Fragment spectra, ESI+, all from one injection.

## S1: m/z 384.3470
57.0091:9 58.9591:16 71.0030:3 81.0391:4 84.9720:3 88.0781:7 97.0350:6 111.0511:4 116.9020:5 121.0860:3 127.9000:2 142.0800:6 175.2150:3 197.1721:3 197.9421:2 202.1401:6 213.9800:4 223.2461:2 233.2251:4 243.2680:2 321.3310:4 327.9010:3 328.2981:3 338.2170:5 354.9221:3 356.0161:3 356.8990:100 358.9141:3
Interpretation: Tentative composition C23H46NO3+. Some main peaks are unassigned, so the spectrum may be mixed. tR 48.2 min.

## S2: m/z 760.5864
86.0640:4 184.0590:100[C8H10NO4+] 185.0491:27 186.0440:13[C8H11O3P+•]
Interpretation: Tentatively the lipid PC 34:1 (C42H82NO8P, [M+H]+). This scan alone may not settle the call. (p = 0.69). tR 48.2 min.

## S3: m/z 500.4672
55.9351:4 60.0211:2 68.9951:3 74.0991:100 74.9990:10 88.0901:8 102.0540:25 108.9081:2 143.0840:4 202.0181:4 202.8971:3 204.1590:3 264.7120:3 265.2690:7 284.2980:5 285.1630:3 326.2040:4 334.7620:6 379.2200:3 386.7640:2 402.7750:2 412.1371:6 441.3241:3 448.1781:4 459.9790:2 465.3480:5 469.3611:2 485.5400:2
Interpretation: Tentative composition C30H62NO4+. Some main peaks are unassigned, so the spectrum may be mixed. tR 48.2 min.

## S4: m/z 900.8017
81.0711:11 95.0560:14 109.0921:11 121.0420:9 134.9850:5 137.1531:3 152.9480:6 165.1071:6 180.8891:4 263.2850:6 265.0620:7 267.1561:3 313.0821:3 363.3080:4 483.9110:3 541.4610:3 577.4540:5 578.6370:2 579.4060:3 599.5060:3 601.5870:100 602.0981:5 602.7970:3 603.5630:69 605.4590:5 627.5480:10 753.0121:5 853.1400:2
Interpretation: Ion formula C57H106NO6+; adduct and structure open. tR 48.2 min.

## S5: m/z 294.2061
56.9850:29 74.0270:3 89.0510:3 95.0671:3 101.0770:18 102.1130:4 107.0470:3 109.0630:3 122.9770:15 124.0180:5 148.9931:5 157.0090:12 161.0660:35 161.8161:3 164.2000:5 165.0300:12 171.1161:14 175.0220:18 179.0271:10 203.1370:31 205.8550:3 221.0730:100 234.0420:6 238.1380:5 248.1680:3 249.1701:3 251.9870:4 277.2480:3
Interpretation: Tentative composition C17H28NO3+. Some main peaks are unassigned, so the spectrum may be mixed. tR 48.2 min.

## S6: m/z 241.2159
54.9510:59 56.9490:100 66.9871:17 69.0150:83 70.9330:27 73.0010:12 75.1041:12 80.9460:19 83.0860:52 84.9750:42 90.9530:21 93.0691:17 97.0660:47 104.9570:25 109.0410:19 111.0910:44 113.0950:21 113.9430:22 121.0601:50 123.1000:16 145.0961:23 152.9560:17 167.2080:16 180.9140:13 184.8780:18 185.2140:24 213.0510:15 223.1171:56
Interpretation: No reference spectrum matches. No confident formula. tR 48.2 min.

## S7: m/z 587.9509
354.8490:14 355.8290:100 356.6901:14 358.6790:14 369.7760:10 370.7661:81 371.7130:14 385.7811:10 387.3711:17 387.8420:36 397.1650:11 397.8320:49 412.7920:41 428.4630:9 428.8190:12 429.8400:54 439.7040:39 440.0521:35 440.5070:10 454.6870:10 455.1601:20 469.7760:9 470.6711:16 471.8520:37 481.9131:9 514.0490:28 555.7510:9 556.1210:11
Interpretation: Reads as inorganic or metal-containing ion. (p = 0.65). tR 48.2 min.

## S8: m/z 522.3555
69.0420:3 73.0340:3 88.1130:21 95.0300:5 104.0891:58 184.0591:100[C8H10NO4+] 203.0201:4 222.0741:5 238.2871:3 250.3160:4 253.2280:5 267.1561:4 282.9550:4 284.9830:10 291.7680:3 298.9780:9 300.2180:3 336.1230:4 358.7981:5 374.0421:6 418.4120:6 418.9680:4 456.2231:3 461.3460:3 474.4891:3 486.3470:7 504.1981:9 504.6121:9
Interpretation: Tentative composition C26H53NO7P+. This scan alone may not settle the call. (p = 0.84). tR 48.2 min.

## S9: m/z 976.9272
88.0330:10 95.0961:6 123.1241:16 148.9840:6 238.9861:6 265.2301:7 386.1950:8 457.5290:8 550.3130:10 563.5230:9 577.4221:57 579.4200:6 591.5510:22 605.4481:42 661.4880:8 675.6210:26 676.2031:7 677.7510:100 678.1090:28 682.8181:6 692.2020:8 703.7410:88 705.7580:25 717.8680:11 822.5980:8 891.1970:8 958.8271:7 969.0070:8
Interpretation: Tentative composition C62H122NO6+. tR 48.2 min.

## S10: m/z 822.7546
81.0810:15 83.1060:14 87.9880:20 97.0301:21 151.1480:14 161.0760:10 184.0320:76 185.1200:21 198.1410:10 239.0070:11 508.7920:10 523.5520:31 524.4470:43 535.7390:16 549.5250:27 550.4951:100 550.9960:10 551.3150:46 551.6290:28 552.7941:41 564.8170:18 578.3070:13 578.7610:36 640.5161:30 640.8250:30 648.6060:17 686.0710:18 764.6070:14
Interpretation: Tentative composition C51H100NO6+. tR 48.2 min.

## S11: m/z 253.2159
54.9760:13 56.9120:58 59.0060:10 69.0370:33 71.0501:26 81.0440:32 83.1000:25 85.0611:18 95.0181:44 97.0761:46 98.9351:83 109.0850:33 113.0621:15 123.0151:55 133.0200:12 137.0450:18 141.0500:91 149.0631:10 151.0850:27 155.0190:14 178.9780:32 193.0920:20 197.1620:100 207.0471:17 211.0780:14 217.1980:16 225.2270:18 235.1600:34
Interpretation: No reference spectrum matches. No confident formula. tR 48.2 min.

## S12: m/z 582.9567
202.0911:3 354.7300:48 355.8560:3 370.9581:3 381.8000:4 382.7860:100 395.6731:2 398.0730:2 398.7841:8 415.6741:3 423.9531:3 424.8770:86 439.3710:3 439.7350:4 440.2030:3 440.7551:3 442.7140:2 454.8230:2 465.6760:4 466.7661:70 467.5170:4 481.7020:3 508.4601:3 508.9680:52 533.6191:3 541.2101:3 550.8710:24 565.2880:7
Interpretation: Reads as inorganic or metal-containing ion. (p = 0.65). tR 48.2 min.

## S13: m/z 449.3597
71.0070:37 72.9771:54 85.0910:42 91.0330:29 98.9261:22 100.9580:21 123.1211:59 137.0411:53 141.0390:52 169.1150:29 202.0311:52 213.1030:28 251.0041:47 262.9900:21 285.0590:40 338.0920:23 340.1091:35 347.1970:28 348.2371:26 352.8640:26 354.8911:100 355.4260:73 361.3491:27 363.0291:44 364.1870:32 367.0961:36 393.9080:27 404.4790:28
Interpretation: Tentative composition C26H50NaO4+. This ion alone may not settle the call. Some main peaks are unassigned, so the spectrum may be mixed. tR 48.2 min.

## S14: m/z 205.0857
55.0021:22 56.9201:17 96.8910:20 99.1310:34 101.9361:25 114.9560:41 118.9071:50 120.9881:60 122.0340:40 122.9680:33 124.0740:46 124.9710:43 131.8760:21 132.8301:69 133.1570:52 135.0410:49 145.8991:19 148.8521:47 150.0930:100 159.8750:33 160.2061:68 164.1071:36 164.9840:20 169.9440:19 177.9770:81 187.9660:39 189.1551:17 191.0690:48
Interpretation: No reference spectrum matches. No confident formula. tR 48.2 min.

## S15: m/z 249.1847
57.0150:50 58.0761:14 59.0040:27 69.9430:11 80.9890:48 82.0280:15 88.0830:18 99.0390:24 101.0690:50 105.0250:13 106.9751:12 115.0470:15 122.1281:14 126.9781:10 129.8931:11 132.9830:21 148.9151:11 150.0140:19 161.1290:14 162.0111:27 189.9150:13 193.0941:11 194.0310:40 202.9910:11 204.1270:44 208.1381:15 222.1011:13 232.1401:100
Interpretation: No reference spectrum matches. No confident formula. Precursor loses C2H7N to 204.1270. tR 48.2 min.

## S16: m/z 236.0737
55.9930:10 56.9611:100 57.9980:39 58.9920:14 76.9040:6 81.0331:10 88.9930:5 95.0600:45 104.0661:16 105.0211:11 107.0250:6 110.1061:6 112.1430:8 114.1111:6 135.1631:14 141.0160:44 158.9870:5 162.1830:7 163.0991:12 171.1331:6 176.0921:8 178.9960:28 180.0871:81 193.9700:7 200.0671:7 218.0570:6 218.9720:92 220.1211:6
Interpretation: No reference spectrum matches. No confident formula. tR 48.1 min.

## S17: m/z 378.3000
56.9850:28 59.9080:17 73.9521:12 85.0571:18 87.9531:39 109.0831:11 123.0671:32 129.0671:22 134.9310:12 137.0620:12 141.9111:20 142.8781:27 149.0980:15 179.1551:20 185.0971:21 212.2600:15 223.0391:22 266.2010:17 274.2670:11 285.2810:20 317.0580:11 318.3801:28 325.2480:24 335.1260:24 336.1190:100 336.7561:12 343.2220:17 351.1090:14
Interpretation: Tentative composition C23H40NO3+. tR 48.2 min.

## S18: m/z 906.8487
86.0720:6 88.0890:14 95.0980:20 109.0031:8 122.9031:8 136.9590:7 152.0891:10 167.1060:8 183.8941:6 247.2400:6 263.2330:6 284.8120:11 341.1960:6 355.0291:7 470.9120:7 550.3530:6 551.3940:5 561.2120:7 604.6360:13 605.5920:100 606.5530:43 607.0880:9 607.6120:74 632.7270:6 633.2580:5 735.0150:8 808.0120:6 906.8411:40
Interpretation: Tentative composition C57H112NO6+. tR 48.2 min.

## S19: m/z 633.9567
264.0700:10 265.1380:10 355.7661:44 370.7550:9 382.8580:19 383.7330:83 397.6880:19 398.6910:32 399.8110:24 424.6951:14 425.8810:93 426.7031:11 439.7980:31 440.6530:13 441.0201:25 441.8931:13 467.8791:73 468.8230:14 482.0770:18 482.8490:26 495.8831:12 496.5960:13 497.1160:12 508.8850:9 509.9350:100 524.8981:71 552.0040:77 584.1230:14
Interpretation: Reads as inorganic or metal-containing ion. (p = 0.65). tR 48.1 min.

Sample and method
Source: Homo sapiens
Mass spectrometer: Orbitrap Eclipse
Study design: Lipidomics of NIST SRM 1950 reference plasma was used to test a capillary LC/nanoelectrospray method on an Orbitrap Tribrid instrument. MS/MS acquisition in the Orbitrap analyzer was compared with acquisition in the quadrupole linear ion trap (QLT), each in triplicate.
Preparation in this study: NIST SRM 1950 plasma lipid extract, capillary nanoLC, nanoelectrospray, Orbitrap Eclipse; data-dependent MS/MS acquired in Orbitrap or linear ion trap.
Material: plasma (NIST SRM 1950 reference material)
Method: MS/MS in quadrupole linear ion trap
Dataset: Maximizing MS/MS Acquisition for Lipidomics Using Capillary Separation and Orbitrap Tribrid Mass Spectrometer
Tags: lipidomics, nanoLC, tribrid instrument
Repository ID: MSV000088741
